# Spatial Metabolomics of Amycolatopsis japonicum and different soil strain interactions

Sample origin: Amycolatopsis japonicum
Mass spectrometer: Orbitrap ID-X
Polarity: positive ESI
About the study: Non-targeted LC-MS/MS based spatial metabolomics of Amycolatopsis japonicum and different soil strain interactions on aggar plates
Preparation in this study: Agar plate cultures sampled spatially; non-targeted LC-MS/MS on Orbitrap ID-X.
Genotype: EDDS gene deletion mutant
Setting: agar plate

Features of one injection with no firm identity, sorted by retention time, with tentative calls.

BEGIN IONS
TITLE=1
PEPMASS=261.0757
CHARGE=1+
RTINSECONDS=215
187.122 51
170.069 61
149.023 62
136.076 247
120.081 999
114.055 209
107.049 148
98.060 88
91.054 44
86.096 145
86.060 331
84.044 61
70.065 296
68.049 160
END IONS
Small ions: 114.055 C5H8NO2+, 107.049 C7H7O+, 98.060 C5H8NO+, 86.096 C5H12N+, 86.060 C4H8NO+, 84.044 C4H6NO+, 70.065 C4H8N+, 68.049 C4H6N+. Possible markers: 70.065 (proline immonium).

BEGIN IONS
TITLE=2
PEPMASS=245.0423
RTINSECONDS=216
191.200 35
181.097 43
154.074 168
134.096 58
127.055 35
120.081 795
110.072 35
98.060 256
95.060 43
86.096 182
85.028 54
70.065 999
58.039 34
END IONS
Small ions: 98.060 C5H8NO+, 85.028 C4H5O2+, 70.065 C4H8N+. Possible markers: 70.065 (proline immonium). Formula candidates: C9H13N2O2S2+, score 0.31.

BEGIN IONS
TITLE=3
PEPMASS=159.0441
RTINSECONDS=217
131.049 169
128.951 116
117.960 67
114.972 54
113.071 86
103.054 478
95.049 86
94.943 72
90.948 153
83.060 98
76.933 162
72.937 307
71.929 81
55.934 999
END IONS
Likely formula C10H6O2 ([M+H]+, ion C10H7O2+). Much of the strong signal is not assigned to this ion.

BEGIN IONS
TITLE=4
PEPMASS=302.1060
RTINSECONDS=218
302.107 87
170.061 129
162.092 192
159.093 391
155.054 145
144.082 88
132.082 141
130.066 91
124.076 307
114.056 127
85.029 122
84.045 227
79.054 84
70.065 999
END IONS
Likely formula C13H19NO5S ([M+H]+, ion C13H20NO5S+).
Peaks:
- 70.065 C4H8N+
- 79.054 C6H7+
- 84.045 C4H6NO+
- 85.029 C4H5O2+
- 114.056 C5H8NO2+
- 124.076 C7H10NO+
- 302.107 C13H20NO5S+ precursor

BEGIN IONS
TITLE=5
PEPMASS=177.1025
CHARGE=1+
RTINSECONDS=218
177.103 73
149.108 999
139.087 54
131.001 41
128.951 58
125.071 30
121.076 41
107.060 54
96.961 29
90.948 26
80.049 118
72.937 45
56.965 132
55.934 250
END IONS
Best ion formula, uncertain: C10H13N2O+.
Peaks:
- 80.049 C5H6N+ loss of C5H7NO
- 107.060 C6H7N2+ loss of C4H6O
- 121.076 C7H9N2+ loss of C3H4O
- 139.087 C7H11N2O+ loss of C3H2
- 149.108 C9H13N2+ loss of CO
- 177.103 C10H13N2O+ precursor

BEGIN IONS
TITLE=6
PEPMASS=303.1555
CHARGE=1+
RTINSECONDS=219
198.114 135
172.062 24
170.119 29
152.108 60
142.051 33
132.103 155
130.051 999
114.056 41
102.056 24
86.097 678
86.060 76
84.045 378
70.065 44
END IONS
Likely formula C13H22N2O6 ([M+H]+, ion C13H23N2O6+). Class: Carboxylic acids and derivatives. This scan alone may not settle the call.
Peaks:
- 70.065 C4H8N+
- 84.045 C4H6NO+
- 86.060 C4H8NO+
- 86.097 C5H12N+
- 114.056 C5H8NO2+
- 130.051 C5H8NO3+
- 132.103 C6H14NO2+

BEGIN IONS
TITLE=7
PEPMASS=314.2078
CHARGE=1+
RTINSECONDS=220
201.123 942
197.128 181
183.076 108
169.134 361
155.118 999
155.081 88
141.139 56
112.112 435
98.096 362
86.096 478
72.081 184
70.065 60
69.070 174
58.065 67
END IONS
Likely formula C15H27N3O4 ([M+H]+, ion C15H28N3O4+). Class: Carboxylic acids and derivatives.
Peaks:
- 58.065 C3H8N+
- 69.070 C5H9+
- 70.065 C4H8N+
- 72.081 C4H10N+
- 86.096 C5H12N+
- 98.096 C6H12N+
- 112.112 C7H14N+
- 141.139 C8H17N2+
- 155.081 C7H11N2O2+
- 155.118 C8H15N2O+
- 169.134 C9H17N2O+
- 183.076 C8H11N2O3+
- 197.128 C10H17N2O2+
- 201.123 C9H17N2O3+

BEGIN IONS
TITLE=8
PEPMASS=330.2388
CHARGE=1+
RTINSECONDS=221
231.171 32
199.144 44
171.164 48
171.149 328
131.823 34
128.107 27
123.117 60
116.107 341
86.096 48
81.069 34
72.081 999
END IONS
Likely formula C16H31N3O4 ([M+H]+, ion C16H32N3O4+).
Peaks:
- 72.081 C4H10N+
- 86.096 C5H12N+
- 116.107 C6H14NO+
- 123.117 C9H15+
- 171.149 C9H19N2O+
- 199.144 C10H19N2O2+
Structure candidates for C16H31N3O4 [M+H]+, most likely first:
- Val-Val-Leu, CC(C)CC(NC(=O)C(NC(=O)C(N)C(C)C)C(C)C)C(=O)O 0.29
- Val-Val-Ile, CCC(C)C(NC(=O)C(NC(=O)C(N)C(C)C)C(C)C)C(=O)O 0.18
- not listed 0.53

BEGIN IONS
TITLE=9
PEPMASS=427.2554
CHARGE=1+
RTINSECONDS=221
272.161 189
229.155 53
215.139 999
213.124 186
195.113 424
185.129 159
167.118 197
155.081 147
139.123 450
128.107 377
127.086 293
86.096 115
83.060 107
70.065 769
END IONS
Likely formula C20H34N4O6 ([M+H]+, ion C20H35N4O6+). Class: Polypeptides.
Peaks:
- 70.065 C4H8N+
- 83.060 C4H7N2+
- 86.096 C5H12N+
- 127.086 C6H11N2O+
- 128.107 C7H14NO+
- 139.123 C8H15N2+
- 155.081 C7H11N2O2+
- 167.118 C9H15N2O+
- 185.129 C9H17N2O2+
- 195.113 C10H15N2O2+
- 213.124 C10H17N2O3+
- 215.139 C10H19N2O3+
- 229.155 C11H21N2O3+
- 272.161 C12H22N3O4+
Structure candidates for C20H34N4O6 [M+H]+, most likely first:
- CC(=O)NC(CC(C)C)C(=O)NCC(=O)N1CCCC1C(=O)NC(C(=O)O)C(C)C (in silico) 0.12
- not listed 0.88

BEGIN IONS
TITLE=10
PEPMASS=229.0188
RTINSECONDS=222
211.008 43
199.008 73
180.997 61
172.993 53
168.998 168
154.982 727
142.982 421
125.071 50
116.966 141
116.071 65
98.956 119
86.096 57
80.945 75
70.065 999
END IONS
Mass differences fit C2H4O2 to 168.998.

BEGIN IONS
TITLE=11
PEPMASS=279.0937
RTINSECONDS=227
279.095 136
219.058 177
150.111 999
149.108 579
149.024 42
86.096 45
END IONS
The ion is C18H16OP+. Much of the strong signal is not assigned to this ion.

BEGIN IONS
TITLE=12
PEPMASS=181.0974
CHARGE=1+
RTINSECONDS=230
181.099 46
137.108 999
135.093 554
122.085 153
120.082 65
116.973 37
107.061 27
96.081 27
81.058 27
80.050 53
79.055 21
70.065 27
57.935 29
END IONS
The ion is C9H13N2O2+. This scan alone may not settle the call.

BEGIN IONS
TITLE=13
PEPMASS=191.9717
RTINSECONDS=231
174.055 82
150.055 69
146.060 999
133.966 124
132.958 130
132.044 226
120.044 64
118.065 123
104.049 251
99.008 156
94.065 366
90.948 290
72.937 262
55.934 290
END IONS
No annotation.

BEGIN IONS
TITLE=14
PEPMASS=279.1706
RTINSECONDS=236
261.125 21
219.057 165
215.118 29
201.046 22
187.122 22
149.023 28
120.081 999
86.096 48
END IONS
Tentatively H-Phe-Leu-OH, CC(C)CC(NC(=O)C(N)Cc1ccccc1)C(=O)O or a related isomer (C15H22N2O3, [M+H]+). Class: Carboxylic acids and derivatives.
Peaks:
- 86.096 C5H12N+
- 120.081 C8H10N+

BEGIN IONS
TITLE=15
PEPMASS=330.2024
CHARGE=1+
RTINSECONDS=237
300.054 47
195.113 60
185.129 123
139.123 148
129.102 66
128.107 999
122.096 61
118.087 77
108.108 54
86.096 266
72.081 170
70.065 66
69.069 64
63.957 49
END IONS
Likely formula C15H27N3O5 ([M+H]+, ion C15H28N3O5+).
Peaks:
- 69.069 C5H9+
- 70.065 C4H8N+
- 72.081 C4H10N+
- 86.096 C5H12N+
- 118.087 C5H12NO2+
- 122.096 C8H12N+
- 128.107 C7H14NO+
- 129.102 C6H13N2O+
- 139.123 C8H15N2+
- 195.113 C10H15N2O2+
